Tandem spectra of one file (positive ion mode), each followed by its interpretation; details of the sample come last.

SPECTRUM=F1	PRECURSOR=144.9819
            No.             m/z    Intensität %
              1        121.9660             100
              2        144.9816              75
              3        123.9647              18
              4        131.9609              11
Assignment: Likely inorganic or metal-containing ion. Confidence 0.80. tR 14.6 min.

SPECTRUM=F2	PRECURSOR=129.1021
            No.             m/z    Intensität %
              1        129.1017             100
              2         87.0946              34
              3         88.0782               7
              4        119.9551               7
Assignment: Composition C6H13N2O+; not identified further. This scan alone may not settle the call. tR 14.5 min.

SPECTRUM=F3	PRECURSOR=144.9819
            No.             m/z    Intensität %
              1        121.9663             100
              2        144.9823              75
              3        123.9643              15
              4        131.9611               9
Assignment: Likely inorganic or metal-containing ion. Confidence 0.80. tR 14.6 min.

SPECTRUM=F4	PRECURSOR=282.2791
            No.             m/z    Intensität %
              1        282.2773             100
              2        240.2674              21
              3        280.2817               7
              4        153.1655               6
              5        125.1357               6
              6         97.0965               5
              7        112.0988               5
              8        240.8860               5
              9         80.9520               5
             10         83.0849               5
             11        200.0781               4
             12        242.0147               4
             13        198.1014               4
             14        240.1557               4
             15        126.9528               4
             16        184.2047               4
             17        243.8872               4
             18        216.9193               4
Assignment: Losses from the precursor: C2H2O to 240.2674. Fragments: 240.2674 C16H34N+, 184.2047 C12H26N+, 83.0849 C6H11+. Best ion formula, uncertain: C18H36NO+. tR 14.6 min.

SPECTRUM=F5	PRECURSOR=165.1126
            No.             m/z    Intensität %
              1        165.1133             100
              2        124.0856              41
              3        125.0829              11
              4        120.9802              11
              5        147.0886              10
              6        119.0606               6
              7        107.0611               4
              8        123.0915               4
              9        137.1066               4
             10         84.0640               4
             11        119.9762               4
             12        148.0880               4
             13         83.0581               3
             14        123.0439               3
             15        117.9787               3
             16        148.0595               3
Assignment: Composition C8H13N4+; not identified further. This scan alone may not settle the call. Confidence 0.90. tR 14.5 min.

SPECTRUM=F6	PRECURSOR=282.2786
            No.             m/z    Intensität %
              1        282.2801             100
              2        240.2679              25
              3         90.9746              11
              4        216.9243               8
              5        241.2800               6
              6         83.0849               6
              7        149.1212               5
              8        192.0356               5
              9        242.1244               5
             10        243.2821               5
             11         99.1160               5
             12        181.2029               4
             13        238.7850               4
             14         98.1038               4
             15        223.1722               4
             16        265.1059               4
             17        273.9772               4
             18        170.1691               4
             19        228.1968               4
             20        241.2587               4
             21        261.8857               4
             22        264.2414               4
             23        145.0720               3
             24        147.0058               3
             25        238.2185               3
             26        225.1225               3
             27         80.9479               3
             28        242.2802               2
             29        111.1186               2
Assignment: Losses from the precursor: C2H2O to 240.2679. Best ion formula, uncertain: C18H36NO+. tR 14.6 min.

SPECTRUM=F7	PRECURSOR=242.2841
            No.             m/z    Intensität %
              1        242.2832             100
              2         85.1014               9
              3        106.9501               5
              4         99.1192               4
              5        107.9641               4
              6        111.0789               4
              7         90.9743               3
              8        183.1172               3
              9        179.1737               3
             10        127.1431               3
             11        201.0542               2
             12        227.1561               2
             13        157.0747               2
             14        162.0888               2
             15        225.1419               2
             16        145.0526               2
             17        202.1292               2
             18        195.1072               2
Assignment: Composition C16H36N+; not identified further. tR 14.6 min.

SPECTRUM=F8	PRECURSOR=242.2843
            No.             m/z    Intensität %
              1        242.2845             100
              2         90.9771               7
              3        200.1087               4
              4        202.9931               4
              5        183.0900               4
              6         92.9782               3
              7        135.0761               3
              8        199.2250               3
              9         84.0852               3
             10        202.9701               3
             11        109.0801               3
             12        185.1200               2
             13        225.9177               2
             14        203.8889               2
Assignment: Best ion formula, uncertain: C16H36N+. tR 14.6 min.

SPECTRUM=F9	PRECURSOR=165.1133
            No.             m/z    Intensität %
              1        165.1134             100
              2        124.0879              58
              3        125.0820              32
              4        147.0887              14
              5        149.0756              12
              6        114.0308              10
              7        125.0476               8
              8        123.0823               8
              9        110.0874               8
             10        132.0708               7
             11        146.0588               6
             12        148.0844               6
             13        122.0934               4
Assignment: Best ion formula, uncertain: C8H13N4+. Confidence 0.72. tR 14.5 min.

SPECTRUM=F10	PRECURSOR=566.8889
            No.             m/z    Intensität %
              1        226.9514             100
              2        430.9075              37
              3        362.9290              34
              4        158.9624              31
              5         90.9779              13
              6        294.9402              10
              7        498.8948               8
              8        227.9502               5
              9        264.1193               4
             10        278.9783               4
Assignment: Likely inorganic or metal-containing ion. Confidence 0.80. tR 14.6 min.

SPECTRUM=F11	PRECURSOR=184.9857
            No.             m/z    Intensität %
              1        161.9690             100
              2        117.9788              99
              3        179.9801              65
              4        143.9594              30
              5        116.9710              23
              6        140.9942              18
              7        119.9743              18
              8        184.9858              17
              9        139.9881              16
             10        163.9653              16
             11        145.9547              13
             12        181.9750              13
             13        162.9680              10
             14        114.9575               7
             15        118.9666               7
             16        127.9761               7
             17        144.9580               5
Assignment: Likely inorganic or metal-containing ion. Confidence 0.80. tR 14.6 min.

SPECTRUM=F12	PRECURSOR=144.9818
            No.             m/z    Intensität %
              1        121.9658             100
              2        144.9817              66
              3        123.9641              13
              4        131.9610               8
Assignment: Likely inorganic or metal-containing ion. Confidence 0.80. tR 14.6 min.

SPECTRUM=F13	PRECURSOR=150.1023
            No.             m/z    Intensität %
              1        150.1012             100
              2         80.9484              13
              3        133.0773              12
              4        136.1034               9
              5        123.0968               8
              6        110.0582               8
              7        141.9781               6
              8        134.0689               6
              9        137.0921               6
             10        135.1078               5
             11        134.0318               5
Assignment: Best ion formula, uncertain: C8H12N3+. This scan alone may not settle the call. tR 14.6 min.

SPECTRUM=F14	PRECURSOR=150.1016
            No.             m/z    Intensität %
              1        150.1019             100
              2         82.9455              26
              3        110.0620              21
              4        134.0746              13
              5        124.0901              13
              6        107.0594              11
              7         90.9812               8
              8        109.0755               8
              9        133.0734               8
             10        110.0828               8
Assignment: Best ion formula, uncertain: C8H12N3+. This scan alone may not settle the call. tR 14.6 min.

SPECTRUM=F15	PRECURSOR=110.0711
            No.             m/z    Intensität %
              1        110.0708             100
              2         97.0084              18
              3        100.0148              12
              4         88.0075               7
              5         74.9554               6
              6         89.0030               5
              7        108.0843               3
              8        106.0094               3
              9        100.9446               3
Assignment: Composition C5H8N3+; not identified further. This scan alone may not settle the call. tR 14.5 min.

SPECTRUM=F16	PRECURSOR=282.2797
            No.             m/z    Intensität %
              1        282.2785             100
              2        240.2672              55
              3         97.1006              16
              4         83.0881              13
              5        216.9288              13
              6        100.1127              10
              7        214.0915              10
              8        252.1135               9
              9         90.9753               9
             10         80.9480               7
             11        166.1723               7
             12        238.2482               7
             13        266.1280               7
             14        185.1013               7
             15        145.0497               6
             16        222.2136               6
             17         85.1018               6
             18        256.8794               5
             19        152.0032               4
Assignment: Losses from the precursor: C2H2O to 240.2672. Ion C18H36NO+, likely [M+H]+ of C18H35NO; structure open. tR 14.6 min.

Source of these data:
Source: Citrus sinensis
Instrument: maXis 4G
Preparation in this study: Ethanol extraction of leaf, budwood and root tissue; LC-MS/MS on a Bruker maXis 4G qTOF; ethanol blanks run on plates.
Genotype: rootstock Swingle
Health: Sick
Setting: orchard grove
Material: Budwood
Extract: ethanol
Disease rating: 3
Strain: Hamlin scion
Project: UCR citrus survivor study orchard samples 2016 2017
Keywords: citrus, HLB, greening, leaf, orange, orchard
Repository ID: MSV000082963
